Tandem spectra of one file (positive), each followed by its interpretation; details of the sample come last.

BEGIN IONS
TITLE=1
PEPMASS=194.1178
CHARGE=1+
58.066 289 C3H8N+
59.050 88 C3H7O+
89.060 208
131.951 87
135.044 651 C8H7O2+
149.962 119
170.914 139
172.978 103
188.925 145
194.118 999 C11H16NO2+ (precursor)
END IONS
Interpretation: Tentative composition C11H16NO2+. RT = 0.7 min.
Ranked candidates for C11H16NO2 [M]+: 0.36 (3-carboxyphenyl)methyl-trimethylazanium, C[N+](C)(C)Cc1cccc(C(=O)O)c1; 0.05 (4-carboxyphenyl)methyl-trimethylazanium, C[N+](C)(C)Cc1ccc(C(=O)O)cc1; 0.59 something else

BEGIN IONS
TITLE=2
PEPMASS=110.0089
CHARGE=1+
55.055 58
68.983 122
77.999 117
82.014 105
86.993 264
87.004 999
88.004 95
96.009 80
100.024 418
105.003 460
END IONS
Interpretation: Probably not a sample metabolite as such: magnesium adduct ion, MgC3H4NO2+. RT = 0.5 min

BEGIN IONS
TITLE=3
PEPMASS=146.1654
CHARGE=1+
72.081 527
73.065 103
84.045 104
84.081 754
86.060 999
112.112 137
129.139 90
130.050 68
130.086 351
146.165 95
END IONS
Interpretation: [M+H]+ of C7H19N3, probably spermidine, NCCCCNCCCN. Some main peaks are unassigned, so the spectrum may be mixed. RT = 0.4 min

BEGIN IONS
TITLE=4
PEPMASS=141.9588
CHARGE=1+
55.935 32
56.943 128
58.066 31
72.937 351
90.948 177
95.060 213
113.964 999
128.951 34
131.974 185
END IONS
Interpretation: Likely inorganic or metal-containing ion. RT = 0.3 min

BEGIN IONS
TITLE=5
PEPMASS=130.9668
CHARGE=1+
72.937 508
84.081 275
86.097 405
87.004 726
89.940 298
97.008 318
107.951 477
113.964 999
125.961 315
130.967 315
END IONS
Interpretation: Probably not a sample metabolite as such: iron adduct ion, FeC2H5NO2+. RT = 0.8 min

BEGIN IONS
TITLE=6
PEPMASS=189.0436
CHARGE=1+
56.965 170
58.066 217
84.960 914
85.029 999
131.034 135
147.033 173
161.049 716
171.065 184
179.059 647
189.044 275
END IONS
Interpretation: Probably not a sample metabolite as such: calcium adduct ion, CaC6H13O4+. RT = 0.5 min

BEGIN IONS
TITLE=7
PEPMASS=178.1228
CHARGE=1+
58.066 232 C3H8N+
69.070 251 C5H9+
73.029 280
81.070 160 C6H9+
91.054 172 C7H7+
99.081 153 C6H11O+
105.034 886 C7H5O+
119.049 359 C8H7O+
131.974 538
178.123 999 C11H16NO+ (precursor)
END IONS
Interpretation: Tentative composition C11H16NO+. RT = 0.9 min.
Ranked candidates for C11H16NO [M]+: 0.10 trimethyl(phenacyl)azanium, C[N+](C)(C)CC(=O)c1ccccc1; 0.90 something else

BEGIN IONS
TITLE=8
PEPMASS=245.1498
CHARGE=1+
58.066 138 C3H8N+
86.060 86 C4H8NO+
86.097 526 C5H12N+
132.066 999 C5H10NO3+
133.069 70
140.144 74 C9H18N+
245.150 112 C11H21N2O4+ (precursor)
END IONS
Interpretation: Tentatively CC(C)CC(N)C(=O)N1CC(O)CC1C(=O)O or a related isomer (C11H20N2O4, [M+H]+). RT = 0.4 min.
Ranked candidates for C11H20N2O4 [M+H]+: 0.69 CC(C)CC(N)C(=O)N1CC(O)CC1C(=O)O; 0.13 isoleucyl-hydroxyproline, CCC(C)C(N)C(=O)N1CC(O)CC1C(=O)O; 0.18 something else

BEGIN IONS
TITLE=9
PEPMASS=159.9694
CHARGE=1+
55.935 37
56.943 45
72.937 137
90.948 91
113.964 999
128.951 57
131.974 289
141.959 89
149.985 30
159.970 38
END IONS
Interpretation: Likely inorganic or metal-containing ion. RT = 0.4 min

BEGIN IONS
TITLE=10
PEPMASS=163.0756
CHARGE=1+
58.066 59
60.081 75
84.960 44
103.039 96
105.034 999 C7H5O+ benzoyl
106.037 102
116.071 68
127.075 101
128.951 66
163.076 277 C10H11O2+ (precursor)
END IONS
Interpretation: [M+H]+ of C10H10O2, probably Benzoylacetone, CC(=O)CC(=O)c1ccccc1. RT = 0.4 min.
Ranked candidates for C10H10O2 [M+H]+: 0.74 Benzoylacetone, CC(=O)CC(=O)c1ccccc1; 0.26 something else

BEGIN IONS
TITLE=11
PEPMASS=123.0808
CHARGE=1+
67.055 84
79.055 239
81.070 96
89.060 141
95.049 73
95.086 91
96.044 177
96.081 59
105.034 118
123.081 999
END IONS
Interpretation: Ion C8H11O+, likely [M+H]+ of C8H10O; structure open. RT = 0.5 min

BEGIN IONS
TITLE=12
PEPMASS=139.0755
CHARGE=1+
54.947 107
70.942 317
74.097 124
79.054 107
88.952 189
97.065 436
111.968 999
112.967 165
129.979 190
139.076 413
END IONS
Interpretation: Tentative composition C8H11O2+. Some main peaks are unassigned, so the spectrum may be mixed. RT = 0.9 min

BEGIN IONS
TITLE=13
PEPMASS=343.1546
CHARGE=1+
105.034 686 C7H5O+
106.037 54
140.144 31
163.076 999 C10H11O2+
164.079 106
END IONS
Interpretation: Tentatively Di(propylene glycol) dibenzoate, CC(COCC(C)OC(=O)c1ccccc1)OC(=O)c1ccccc1 (C20H22O5, [M+H]+). RT = 0.6 min.
Ranked candidates for C20H22O5 [M+H]+: 0.61 Di(propylene glycol) dibenzoate, CC(COCC(C)OC(=O)c1ccccc1)OC(=O)c1ccccc1; 0.11 2-(2-benzoyloxypropoxy)propyl benzoate, CC(COC(=O)c1ccccc1)OCC(C)OC(=O)c1ccccc1; 0.10 3-(3-benzoyloxypropoxy)propyl benzoate, O=C(OCCCOCCCOC(=O)c1ccccc1)c1ccccc1; 0.09 2-(1-benzoyloxypropan-2-yloxy)propyl benzoate, CC(COC(=O)c1ccccc1)OC(C)COC(=O)c1ccccc1; 0.09 something else

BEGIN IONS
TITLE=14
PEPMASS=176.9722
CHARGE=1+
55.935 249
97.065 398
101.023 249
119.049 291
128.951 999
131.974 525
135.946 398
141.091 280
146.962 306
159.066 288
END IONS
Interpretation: Probably not a sample metabolite as such: iron adduct ion, FeC3H7NO4+. This scan alone may not settle the call. RT = 0.7 min

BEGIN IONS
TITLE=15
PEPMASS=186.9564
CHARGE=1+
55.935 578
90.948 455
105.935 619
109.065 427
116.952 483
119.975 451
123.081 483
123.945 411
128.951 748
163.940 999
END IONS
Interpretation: Likely inorganic or metal-containing ion. RT = 0.8 min

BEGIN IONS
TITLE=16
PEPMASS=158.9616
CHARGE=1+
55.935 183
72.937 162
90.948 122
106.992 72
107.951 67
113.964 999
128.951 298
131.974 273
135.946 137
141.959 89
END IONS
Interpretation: Likely inorganic or metal-containing ion. RT = 0.9 min

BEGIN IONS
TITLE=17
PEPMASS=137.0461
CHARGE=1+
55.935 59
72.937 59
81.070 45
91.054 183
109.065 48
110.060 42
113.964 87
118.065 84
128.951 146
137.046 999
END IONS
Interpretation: Tentative composition C5H5N4O+. This scan alone may not settle the call. RT = 0.5 min

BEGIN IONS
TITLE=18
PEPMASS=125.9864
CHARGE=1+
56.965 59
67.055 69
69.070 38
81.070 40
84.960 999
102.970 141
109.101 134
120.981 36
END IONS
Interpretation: Probably not a sample metabolite as such: calcium adduct ion, CaC3H4NO2+. RT = 0.6 min

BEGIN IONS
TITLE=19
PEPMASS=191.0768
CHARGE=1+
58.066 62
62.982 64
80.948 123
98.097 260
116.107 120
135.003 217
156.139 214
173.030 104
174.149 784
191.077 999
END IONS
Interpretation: Not annotated. RT = 0.3 min

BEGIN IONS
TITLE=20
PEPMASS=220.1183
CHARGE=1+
58.066 390 C3H8N+
90.055 999 C3H8NO2+
116.034 167 C4H6NO3+
121.065 238 C8H9O+
149.060 355 C9H9O2+
184.097 247 C9H14NO3+
185.081 506 C9H13O4+
202.108 316 C9H16NO4+
203.092 157 C9H15O5+
220.118 404 C9H18NO5+ (precursor)
END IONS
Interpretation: Tentatively pantothenic acid, CC(C)(CO)C(O)C(=O)NCCC(=O)O (C9H17NO5, [M+H]+). RT = 0.5 min.
Ranked candidates for C9H17NO5 [M+H]+: 0.58 pantothenic acid, CC(C)(CO)C(O)C(=O)NCCC(=O)O; 0.05 CC(C)(CO)C(O)C(=O)OCCC(N)=O; 0.37 something else

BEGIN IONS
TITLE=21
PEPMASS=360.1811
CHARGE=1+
58.066 40
105.034 366 C7H5O+
106.037 31
140.144 52
163.076 999 C10H11O2+
164.079 142
END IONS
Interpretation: Tentatively Di(propylene glycol) dibenzoate, CC(COCC(C)OC(=O)c1ccccc1)OC(=O)c1ccccc1 (C20H22O5, [M+NH4]+). RT = 0.4 min.
Ranked candidates for C20H22O5 [M+NH4]+: 0.62 Di(propylene glycol) dibenzoate, CC(COCC(C)OC(=O)c1ccccc1)OC(=O)c1ccccc1; 0.14 2-(2-benzoyloxypropoxy)propyl benzoate, CC(COC(=O)c1ccccc1)OCC(C)OC(=O)c1ccccc1; 0.06 2-(1-benzoyloxypropan-2-yloxy)propyl benzoate, CC(COC(=O)c1ccccc1)OC(C)COC(=O)c1ccccc1; 0.04 3-(3-benzoyloxypropoxy)propyl benzoate, O=C(OCCCOCCCOC(=O)c1ccccc1)c1ccccc1; 0.14 something else

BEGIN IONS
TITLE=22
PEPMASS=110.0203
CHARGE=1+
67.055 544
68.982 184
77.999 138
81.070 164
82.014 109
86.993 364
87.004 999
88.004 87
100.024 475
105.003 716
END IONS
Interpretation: Probably not a sample metabolite as such: magnesium adduct ion, MgC2H4N3O+. RT = 0.8 min

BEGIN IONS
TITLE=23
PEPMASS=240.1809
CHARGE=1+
58.066 999 C3H8N+
89.060 348 C4H9O2+
101.060 407 C5H9O2+
105.034 504
123.117 501 C9H15+
128.951 420
133.086 250
140.144 739 C9H18N+
163.076 333
195.123 648 C8H19O5+
END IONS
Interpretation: Tentative composition C10H26NO5+. This scan alone may not settle the call. RT = 0.5 min

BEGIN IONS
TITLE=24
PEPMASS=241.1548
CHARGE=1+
58.066 231 C3H8N+
84.081 35 C5H10N+
101.060 23 C5H9O2+
113.964 30
123.117 33 C9H15+
140.143 210 C9H18N+
151.984 23
169.170 31 C10H21N2+
223.181 44
241.155 999 C12H21N2O3+ (precursor)
END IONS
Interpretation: Tentative composition C12H21N2O3+. RT = 0.4 min

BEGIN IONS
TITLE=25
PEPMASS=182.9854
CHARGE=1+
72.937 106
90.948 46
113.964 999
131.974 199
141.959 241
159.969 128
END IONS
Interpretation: Likely inorganic or metal-containing ion. RT = 0.6 min

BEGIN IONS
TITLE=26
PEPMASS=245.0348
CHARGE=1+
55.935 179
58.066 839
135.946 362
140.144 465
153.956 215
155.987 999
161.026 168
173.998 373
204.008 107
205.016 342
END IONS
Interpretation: Probably not a sample metabolite as such: iron adduct ion, FeC8H15NO4+. This scan alone may not settle the call. RT = 0.5 min

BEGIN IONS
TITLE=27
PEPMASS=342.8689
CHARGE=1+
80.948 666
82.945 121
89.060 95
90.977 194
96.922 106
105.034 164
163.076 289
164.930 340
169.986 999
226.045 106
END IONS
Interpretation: Low-mass fragments fit 89.060 C4H9O2+. RT = 0.3 min

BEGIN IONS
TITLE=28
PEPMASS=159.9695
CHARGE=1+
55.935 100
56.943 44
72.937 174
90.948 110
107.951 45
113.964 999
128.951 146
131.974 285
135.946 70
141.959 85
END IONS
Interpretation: Likely inorganic or metal-containing ion. RT = 0.8 min

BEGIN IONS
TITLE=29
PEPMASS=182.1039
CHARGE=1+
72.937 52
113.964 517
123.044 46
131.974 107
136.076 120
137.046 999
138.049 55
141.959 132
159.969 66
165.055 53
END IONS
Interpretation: Precursor loses C2H7N to 137.046. Low-mass fragments fit 137.046 C5H5N4O+, 136.076 C8H10NO+. RT = 0.3 min

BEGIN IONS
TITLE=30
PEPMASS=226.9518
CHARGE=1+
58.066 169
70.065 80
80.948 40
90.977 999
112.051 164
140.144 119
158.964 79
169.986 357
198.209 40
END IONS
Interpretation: Probably not a sample metabolite as such: salt cluster ion, C3H3O6Na4+. This scan alone may not settle the call. RT = 0.3 min

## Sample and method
Source: Mus musculus
MS platform: Q Exactive
Material: serum
Method: C18 positive mode DDA Q Exactive
Title: Maternal Infant Mouse Antibiotics
Accession: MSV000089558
